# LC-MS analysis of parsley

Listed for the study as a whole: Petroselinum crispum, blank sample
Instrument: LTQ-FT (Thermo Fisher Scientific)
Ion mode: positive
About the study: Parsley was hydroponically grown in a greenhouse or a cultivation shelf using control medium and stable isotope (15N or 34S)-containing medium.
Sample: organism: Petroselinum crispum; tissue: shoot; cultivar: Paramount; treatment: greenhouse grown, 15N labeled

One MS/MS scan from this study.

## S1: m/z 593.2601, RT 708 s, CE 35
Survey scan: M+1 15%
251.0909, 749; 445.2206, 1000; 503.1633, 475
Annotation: Likely multiply charged ion. This ion alone may not settle the call.
